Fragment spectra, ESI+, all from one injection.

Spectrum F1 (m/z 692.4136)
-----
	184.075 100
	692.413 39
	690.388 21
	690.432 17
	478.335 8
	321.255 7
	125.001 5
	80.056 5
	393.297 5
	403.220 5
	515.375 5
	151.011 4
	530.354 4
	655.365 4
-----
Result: A weak lead: PC 26:3;O3, C34H62NO11P, [M+H]+. This scan alone may not settle the call. Observed at 8.9 min.

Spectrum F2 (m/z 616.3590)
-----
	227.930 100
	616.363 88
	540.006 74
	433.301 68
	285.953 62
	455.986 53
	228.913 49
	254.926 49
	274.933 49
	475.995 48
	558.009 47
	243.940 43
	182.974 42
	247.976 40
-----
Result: Likely the lipid PC 21:1;O (C29H56NO9P, [M+Na]+). Some main peaks are unassigned, so the spectrum may be mixed. Observed at 8.9 min.

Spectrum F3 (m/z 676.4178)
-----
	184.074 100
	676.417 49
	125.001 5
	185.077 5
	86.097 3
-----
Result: Main product ions: 184.074 C5H15NO4P+, 125.001 C2H6O4P+. Likely the lipid PC 26:3;O2 (C34H62NO10P, [M+H]+). Observed at 8.9 min.

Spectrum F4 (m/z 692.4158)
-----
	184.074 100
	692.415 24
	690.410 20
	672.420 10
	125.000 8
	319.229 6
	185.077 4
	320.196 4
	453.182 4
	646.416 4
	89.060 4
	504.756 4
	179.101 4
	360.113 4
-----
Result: A weak lead: PC 26:3;O3, C34H62NO11P, [M+H]+. This scan alone may not settle the call. Observed at 8.9 min.

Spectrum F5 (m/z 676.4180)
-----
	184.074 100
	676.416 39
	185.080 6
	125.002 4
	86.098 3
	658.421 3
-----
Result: Likely the lipid PC 26:3;O2 (C34H62NO10P, [M+H]+). Observed at 9.0 min.

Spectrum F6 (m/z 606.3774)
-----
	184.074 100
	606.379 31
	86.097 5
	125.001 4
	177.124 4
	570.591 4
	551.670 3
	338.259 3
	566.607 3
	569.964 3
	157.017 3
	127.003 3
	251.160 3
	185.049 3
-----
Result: Fragments: 184.074 C5H15NO4P+, 86.097 C5H12N+. Likely formula C30H56NO9P ([M+H]+, ion C30H57NO9P+). Likely class: Glycerophospholipids. Observed at 9.0 min.

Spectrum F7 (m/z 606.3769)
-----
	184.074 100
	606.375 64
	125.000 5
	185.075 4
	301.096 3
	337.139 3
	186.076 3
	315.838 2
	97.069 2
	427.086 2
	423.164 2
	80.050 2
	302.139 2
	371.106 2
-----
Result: Fragments: 184.074 C5H15NO4P+, 125.000 C2H6O4P+. A weak lead: PC 22:2;O, C30H56NO9P, [M+H]+. Observed at 9.0 min.

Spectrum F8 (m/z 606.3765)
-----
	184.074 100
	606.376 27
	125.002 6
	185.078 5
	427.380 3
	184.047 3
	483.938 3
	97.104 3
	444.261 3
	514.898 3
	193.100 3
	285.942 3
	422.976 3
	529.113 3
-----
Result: Likely formula C30H56NO9P ([M+H]+, ion C30H57NO9P+). Likely class: Glycerophospholipids. Observed at 9.0 min.

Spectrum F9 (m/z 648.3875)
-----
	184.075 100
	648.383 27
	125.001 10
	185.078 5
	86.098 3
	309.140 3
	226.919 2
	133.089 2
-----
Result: Fragment formulas: 184.075 C5H15NO4P+, 125.001 C2H6O4P+. A weak lead: PC 24:3;O2, C32H58NO10P, [M+H]+. Observed at 9.0 min.

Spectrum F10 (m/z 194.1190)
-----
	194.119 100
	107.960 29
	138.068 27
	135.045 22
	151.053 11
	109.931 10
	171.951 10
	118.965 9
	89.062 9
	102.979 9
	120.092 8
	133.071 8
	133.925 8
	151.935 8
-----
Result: Best ion formula, uncertain: C11H16NO2+. This scan alone may not settle the call. Observed at 9.0 min.

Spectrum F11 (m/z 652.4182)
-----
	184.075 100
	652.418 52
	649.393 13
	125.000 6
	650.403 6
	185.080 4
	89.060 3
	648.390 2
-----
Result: Peaks explained: 184.075 C5H15NO4P+, 125.000 C2H6O4P+. A weak lead: PC 24:1;O2, C32H62NO10P, [M+H]+. Observed at 9.0 min.

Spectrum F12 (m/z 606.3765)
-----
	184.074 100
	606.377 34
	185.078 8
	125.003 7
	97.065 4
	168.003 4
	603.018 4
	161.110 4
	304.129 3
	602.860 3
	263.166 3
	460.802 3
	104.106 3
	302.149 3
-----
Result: A weak lead: PC 22:2;O, C30H56NO9P, [M+H]+. Observed at 9.0 min.

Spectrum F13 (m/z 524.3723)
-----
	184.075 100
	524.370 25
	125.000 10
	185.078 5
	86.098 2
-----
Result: The ion is C26H55NO7P+. Likely class: Glycerophospholipids. This scan alone may not settle the call. Observed at 9.0 min.

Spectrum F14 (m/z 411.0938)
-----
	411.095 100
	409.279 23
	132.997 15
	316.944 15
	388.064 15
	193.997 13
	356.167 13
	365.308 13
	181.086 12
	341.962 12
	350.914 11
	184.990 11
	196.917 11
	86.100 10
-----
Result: No annotation. Observed at 9.0 min.

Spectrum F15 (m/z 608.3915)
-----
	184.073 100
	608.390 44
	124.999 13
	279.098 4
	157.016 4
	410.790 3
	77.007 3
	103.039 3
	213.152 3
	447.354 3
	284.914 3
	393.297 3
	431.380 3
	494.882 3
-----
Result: Best ion formula, uncertain: C30H59NO9P+. Likely class: Glycerophospholipids. Observed at 9.0 min.

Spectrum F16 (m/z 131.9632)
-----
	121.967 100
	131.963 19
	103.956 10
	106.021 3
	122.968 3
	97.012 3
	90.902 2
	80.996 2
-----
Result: Likely inorganic or metal-containing ion. Observed at 9.0 min.

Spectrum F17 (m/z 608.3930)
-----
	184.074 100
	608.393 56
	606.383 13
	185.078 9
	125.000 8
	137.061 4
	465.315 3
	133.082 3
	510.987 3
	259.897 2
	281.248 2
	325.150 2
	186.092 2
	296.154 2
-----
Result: Peaks explained: 184.074 C5H15NO4P+, 137.061 C8H9O2+, 125.000 C2H6O4P+. Likely the lipid PC 22:1;O (C30H58NO9P, [M+H]+). Observed at 9.1 min.

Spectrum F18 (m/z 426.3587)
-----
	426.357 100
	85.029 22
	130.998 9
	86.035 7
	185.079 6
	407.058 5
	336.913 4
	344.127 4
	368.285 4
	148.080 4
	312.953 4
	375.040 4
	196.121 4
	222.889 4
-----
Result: Best ion formula, uncertain: C25H48NO4+. Observed at 9.1 min.

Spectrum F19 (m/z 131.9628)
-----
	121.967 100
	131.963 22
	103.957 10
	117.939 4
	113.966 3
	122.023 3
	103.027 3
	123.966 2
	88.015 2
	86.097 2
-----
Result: Likely inorganic or metal-containing ion. Observed at 9.1 min.

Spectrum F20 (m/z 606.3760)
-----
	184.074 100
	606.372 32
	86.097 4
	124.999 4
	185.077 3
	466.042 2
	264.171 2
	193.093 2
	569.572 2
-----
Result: Best ion formula, uncertain: C30H57NO9P+. This scan alone may not settle the call. Observed at 9.1 min.

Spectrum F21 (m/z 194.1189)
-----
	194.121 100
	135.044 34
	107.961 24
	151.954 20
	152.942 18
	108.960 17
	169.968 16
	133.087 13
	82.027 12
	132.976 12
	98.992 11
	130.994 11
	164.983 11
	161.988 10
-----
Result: Not annotated. Observed at 9.1 min.

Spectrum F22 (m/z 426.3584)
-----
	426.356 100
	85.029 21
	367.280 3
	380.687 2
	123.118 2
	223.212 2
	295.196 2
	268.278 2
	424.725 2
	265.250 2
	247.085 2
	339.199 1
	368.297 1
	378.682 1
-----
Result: Unassigned. Observed at 9.1 min.

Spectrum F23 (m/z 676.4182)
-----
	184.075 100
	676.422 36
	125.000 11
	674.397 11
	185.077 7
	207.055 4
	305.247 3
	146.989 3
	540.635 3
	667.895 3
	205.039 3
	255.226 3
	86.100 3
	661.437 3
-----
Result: Best ion formula, uncertain: C34H63NO10P+. This scan alone may not settle the call. Observed at 9.1 min.

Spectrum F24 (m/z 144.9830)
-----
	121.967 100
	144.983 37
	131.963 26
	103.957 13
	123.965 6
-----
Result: Best ion formula, uncertain: C5H2N2NaS+. This spectrum alone may not be enough to confirm it. Some main peaks are unassigned, so the spectrum may be mixed. Observed at 9.1 min.

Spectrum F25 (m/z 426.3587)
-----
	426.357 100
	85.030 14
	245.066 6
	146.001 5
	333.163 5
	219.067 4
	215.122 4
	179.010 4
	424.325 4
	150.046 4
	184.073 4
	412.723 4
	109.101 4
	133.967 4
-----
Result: The ion is C25H48NO4+. This scan alone may not settle the call. Observed at 9.1 min.

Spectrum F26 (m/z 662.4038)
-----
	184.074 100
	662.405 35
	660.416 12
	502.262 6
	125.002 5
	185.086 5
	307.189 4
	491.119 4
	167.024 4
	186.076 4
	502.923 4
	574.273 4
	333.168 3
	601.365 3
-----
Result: Main product ions: 502.262 C24H41NO8P+, 184.074 C5H15NO4P+. Best ion formula, uncertain: C33H61NO10P+. Likely class: Glycerophospholipids. Observed at 9.1 min.

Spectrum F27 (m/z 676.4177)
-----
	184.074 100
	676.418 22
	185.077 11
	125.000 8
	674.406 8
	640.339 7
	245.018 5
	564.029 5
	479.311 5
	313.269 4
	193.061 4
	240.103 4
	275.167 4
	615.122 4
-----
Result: Assigned ions: 240.103 C15H14NO2+, 184.074 C5H15NO4P+, 125.000 C2H6O4P+. A weak lead: PC 26:3;O2, C34H62NO10P, [M+H]+. Observed at 9.1 min.

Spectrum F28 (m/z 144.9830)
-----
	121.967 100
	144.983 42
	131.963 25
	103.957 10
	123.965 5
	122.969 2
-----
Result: Best ion formula, uncertain: C5H2N2NaS+. This spectrum alone may not be enough to confirm it. Some main peaks are unassigned, so the spectrum may be mixed. Observed at 9.1 min.

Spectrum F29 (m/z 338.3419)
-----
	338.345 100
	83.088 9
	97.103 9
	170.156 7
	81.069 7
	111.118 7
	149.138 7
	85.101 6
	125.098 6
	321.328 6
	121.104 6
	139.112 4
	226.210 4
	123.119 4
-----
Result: Fragments: 170.156 C10H20NO+, 139.112 C9H15O+, 111.118 C8H15+, 85.101 C6H13+. Best ion formula, uncertain: C22H44NO+. Observed at 9.2 min.

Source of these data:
Organism: Mus musculus
Mass spectrometer: maXis 4G
Study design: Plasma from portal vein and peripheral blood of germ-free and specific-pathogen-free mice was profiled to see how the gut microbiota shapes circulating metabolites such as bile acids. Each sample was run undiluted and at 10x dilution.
Preparation in this study: Plasma extracted with 100% methanol, lyophilized, resuspended in 50:50 methanol:water; undiluted and 10x dilution injected; LC-MS/MS on maXis 4G qTOF.
Sample: dose: 10x dilution; setting: germ-free; material: portal vein blood plasma; extract: methanol
Data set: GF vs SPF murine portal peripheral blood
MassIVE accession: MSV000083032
